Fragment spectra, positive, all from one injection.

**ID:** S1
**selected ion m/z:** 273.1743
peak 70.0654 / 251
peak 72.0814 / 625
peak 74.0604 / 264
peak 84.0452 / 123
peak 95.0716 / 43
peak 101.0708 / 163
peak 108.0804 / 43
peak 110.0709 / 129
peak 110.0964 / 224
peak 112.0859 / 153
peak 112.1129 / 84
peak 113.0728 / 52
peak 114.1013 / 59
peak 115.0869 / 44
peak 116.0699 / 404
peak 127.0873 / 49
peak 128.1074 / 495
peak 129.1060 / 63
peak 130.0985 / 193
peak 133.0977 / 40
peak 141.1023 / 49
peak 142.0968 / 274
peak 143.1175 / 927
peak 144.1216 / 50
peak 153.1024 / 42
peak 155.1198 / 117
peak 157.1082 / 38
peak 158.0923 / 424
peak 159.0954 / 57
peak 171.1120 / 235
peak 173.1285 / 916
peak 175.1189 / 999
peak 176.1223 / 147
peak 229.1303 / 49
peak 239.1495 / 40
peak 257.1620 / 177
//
Small ions: 143.1175 C7H15N2O+, 128.1074 C7H14NO+, 110.0964 C7H12N+, 110.0709 C5H8N3+, 101.0708 C4H9N2O+, 74.0604 C3H8NO+, 70.0654 C4H8N+. No formula scored well. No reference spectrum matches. Observed at 40 s.

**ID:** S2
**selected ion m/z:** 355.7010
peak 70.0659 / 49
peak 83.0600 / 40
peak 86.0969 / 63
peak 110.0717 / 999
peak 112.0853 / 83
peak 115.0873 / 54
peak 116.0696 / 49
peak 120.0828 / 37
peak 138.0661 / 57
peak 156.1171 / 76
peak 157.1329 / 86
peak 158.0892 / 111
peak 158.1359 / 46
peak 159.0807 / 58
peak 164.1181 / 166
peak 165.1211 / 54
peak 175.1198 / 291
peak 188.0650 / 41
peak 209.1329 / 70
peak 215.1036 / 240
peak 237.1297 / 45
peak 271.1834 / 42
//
Small ions: 138.0661 C6H8N3O+, 110.0717 C5H8N3+, 86.0969 C5H12N+. No formula scored well. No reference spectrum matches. Observed at 65 s.

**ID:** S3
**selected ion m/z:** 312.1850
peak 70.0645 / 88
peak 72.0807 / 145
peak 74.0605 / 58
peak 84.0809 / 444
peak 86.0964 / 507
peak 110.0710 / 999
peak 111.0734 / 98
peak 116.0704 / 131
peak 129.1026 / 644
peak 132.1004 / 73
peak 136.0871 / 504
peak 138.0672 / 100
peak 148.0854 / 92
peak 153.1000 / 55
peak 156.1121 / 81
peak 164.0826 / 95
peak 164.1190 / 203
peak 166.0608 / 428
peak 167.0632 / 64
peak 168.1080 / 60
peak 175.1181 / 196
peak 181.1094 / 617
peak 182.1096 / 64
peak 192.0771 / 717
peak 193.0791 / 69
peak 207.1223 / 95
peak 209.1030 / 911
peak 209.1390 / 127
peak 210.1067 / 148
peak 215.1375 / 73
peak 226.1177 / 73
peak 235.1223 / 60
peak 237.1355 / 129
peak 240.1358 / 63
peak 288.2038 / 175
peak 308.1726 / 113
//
Small ions: 136.0871 C7H10N3+, 129.1026 C6H13N2O+, 110.0710 C5H8N3+, 86.0964 C5H12N+, 84.0809 C5H10N+, 74.0605 C3H8NO+, 72.0807 C4H10N+. No formula scored well. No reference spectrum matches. Observed at 181 s.

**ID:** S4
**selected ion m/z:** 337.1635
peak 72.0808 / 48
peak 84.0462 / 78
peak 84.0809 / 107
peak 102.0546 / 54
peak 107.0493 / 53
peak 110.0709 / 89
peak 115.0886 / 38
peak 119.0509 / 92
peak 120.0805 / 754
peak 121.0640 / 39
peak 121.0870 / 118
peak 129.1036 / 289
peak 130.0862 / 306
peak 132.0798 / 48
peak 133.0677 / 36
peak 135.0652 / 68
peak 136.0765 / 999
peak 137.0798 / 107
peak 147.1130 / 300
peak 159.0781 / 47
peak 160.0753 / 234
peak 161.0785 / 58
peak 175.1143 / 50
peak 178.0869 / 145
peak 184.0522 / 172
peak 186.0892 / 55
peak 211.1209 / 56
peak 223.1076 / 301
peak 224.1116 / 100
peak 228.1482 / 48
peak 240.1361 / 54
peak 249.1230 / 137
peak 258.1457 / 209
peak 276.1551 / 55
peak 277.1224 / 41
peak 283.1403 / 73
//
Small ions: 160.0753 C10H10NO+, 147.1130 C6H15N2O2+, 135.0652 C5H11O4+, 130.0862 C6H12NO2+, 120.0805 C8H10N+, 110.0709 C5H8N3+, 107.0493 C7H7O+, 102.0546 C4H8NO2+, 84.0809 C5H10N+. No formula scored well. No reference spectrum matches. Observed at 178 s.

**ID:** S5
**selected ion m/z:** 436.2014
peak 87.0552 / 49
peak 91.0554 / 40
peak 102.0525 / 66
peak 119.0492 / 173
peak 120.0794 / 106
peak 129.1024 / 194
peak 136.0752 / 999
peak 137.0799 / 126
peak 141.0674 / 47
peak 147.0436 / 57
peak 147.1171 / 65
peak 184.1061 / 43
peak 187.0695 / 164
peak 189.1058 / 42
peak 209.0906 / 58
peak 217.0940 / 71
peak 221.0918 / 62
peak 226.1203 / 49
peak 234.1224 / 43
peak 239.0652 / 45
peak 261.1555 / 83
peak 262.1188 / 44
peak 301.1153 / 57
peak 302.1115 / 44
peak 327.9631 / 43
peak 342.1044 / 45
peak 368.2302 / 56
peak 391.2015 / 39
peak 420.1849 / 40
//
Small ions: 147.1171 C11H15+, 136.0752 C8H10NO+, 129.1024 C6H13N2O+. No formula scored well. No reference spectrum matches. Observed at 175 s.

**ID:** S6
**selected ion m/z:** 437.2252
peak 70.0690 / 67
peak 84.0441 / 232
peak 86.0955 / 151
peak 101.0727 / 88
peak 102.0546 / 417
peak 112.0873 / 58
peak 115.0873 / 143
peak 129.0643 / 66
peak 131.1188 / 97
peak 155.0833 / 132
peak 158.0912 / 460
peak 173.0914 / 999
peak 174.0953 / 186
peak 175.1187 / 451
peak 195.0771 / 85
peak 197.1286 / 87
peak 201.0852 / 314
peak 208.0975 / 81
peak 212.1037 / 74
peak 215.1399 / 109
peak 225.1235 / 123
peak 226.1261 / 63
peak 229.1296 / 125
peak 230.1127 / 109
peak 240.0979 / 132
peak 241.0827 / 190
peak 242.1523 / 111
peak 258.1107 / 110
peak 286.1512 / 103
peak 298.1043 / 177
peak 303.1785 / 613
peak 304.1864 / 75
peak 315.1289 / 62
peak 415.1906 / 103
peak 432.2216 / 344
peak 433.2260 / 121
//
Small ions: 112.0873 C5H10N3+, 102.0546 C4H8NO2+, 84.0441 C4H6NO+. No formula scored well. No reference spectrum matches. Observed at 73 s.

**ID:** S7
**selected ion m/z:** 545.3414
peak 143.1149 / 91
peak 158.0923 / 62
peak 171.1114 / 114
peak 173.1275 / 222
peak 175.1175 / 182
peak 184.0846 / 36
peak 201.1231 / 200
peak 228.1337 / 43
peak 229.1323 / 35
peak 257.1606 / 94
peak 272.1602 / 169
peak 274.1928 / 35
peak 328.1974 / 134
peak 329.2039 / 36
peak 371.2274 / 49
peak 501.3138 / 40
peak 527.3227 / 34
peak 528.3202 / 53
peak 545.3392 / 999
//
Likely formula C23H44N8O7 ([M+H]+, ion C23H45N8O7+). Likely class: Carboxylic acids and derivatives. Estimated probability 0.89. Observed at 43 s.
Peaks:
  545.3392 = C23H45N8O7+ precursor
  501.3138 = C21H41N8O6+ loss of C2H4O
  371.2274 = C15H29N7O4+•
  328.1974 = C14H26N5O4+
  272.1602 = C12H22N3O4+
  257.1606 = C11H21N4O3+
  229.1323 = C12H15N5+•
  228.1337 = C10H18N3O3+
  201.1231 = C9H17N2O3+
  184.0846 = C8H12N2O3+•
  158.0923 = C6H12N3O2+

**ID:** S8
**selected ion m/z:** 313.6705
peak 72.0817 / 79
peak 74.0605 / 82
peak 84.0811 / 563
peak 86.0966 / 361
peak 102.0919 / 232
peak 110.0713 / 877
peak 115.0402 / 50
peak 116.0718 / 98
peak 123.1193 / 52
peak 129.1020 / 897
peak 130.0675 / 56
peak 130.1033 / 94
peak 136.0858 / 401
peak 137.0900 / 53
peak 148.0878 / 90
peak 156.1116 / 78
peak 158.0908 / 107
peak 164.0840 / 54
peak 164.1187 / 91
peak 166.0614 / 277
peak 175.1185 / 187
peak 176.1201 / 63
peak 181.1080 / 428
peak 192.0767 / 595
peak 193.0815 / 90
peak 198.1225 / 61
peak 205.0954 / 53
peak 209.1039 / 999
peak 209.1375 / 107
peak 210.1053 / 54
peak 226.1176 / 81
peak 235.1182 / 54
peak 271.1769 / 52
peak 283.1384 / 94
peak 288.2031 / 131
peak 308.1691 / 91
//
Small ions: 110.0713 C5H8N3+, 102.0919 C5H12NO+, 86.0966 C5H12N+, 84.0811 C5H10N+, 74.0605 C3H8NO+. No formula scored well. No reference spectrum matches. Observed at 182 s.

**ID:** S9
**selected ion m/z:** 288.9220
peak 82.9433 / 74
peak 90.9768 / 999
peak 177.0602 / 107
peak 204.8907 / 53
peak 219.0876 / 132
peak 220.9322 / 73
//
Reads as inorganic or metal-containing ion. Estimated probability 0.80. Observed at 11 s.

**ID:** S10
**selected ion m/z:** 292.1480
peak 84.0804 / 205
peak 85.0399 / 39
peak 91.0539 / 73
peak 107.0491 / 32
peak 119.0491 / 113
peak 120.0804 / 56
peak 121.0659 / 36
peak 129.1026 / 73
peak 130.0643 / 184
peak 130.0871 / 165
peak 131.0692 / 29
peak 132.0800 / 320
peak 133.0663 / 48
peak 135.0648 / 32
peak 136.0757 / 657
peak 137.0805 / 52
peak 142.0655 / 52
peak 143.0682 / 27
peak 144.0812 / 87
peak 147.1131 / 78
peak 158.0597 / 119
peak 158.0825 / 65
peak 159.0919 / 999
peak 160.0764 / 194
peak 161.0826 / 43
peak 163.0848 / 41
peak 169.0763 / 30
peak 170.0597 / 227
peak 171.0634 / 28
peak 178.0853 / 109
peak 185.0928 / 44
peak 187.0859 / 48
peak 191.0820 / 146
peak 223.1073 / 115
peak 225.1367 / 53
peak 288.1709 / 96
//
Small ions: 159.0919 C10H11N2+, 158.0597 C10H8NO+, 147.1131 C6H15N2O2+, 144.0812 C10H10N+, 142.0655 C10H8N+, 136.0757 C8H10NO+, 129.1026 C6H13N2O+, 120.0804 C8H10N+, 91.0539 C7H7+, 84.0804 C5H10N+. No formula scored well. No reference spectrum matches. Observed at 179 s.

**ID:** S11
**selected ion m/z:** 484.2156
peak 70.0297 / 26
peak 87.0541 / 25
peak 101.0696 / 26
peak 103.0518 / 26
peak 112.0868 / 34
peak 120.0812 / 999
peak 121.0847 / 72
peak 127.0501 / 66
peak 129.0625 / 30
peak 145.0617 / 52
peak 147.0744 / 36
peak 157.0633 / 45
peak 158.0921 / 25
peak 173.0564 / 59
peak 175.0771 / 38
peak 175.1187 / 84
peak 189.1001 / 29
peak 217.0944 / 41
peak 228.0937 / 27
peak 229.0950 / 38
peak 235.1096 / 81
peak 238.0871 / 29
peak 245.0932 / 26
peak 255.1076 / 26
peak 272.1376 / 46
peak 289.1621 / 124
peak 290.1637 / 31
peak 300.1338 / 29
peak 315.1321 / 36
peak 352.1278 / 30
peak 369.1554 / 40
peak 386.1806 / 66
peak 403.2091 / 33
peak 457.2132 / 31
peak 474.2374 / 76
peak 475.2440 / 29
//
Small ions: 127.0501 C5H7N2O2+, 120.0812 C8H10N+. No formula scored well. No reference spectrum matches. Observed at 53 s.

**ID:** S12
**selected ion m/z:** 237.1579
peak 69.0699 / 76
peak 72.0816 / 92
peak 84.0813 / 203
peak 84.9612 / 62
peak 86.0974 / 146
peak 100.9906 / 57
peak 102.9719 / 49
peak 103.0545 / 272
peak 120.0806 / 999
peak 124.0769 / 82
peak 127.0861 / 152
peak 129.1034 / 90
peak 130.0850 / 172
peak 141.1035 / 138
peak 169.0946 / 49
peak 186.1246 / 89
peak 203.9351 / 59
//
Small ions: 127.0861 C6H11N2O+, 120.0806 C8H10N+, 84.0813 C5H10N+, 69.0699 C5H9+. No formula scored well. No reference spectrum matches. Observed at 43 s.

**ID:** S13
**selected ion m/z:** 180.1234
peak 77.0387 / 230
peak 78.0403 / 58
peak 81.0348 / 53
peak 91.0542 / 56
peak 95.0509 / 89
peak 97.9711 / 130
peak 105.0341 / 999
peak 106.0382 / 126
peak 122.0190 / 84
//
No formula scored well. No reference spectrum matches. Observed at 108 s.

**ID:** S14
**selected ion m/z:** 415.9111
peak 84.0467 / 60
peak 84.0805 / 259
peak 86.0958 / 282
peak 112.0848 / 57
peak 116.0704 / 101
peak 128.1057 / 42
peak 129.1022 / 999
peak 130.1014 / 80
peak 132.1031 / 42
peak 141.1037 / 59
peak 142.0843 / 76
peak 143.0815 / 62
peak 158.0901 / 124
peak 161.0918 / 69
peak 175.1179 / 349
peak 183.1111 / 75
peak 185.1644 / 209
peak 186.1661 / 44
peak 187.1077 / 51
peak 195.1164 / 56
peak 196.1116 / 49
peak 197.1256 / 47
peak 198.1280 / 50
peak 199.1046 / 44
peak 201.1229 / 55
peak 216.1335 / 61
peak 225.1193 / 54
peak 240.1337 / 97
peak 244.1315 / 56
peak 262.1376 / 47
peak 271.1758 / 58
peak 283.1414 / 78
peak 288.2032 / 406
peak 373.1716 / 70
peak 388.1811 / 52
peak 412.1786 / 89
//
Small ions: 161.0918 C6H13N2O3+, 143.0815 C6H11N2O2+, 129.1022 C6H13N2O+, 116.0704 C5H10NO2+, 84.0805 C5H10N+. No formula scored well. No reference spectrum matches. Observed at 181 s.

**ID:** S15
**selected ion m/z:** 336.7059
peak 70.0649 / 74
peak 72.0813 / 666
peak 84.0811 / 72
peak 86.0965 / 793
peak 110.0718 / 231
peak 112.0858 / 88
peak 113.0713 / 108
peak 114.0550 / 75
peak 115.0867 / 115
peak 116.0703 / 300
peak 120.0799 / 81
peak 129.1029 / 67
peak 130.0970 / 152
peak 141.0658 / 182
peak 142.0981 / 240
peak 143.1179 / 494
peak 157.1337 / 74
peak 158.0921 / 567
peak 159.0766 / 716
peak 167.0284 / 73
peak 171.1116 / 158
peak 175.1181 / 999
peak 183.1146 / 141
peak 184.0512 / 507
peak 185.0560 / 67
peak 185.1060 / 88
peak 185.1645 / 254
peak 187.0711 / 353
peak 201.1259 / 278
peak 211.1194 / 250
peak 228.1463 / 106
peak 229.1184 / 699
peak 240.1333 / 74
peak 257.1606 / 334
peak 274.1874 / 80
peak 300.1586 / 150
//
Small ions: 130.0970 C5H12N3O+, 116.0703 C5H10NO2+, 115.0867 C5H11N2O+, 114.0550 C5H8NO2+, 113.0713 C5H9N2O+, 86.0965 C5H12N+, 84.0811 C5H10N+, 72.0813 C4H10N+, 70.0649 C4H8N+. No formula scored well. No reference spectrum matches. Observed at 183 s.

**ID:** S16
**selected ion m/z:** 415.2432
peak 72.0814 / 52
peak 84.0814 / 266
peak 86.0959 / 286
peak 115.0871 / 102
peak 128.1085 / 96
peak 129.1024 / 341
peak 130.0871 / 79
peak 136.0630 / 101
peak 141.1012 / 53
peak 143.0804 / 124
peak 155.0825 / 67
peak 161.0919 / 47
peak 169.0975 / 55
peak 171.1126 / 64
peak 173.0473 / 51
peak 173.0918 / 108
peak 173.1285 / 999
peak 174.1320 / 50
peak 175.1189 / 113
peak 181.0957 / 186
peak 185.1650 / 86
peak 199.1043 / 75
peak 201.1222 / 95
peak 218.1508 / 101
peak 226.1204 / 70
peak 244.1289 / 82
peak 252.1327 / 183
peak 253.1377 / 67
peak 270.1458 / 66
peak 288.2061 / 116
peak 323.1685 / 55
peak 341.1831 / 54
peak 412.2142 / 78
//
Small ions: 173.1285 C8H17N2O2+, 173.0918 C7H13N2O3+, 171.1126 C8H15N2O2+, 169.0975 C8H13N2O2+, 129.1024 C6H13N2O+, 115.0871 C5H11N2O+, 86.0959 C5H12N+. No formula scored well. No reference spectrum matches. Observed at 175 s.

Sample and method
Sample origin: Homo sapiens
Mass spectrometer: maXis
Clinical group: HIV+, Current MDD
Mdd onset: Before HIV
Material: blood plasma
Title: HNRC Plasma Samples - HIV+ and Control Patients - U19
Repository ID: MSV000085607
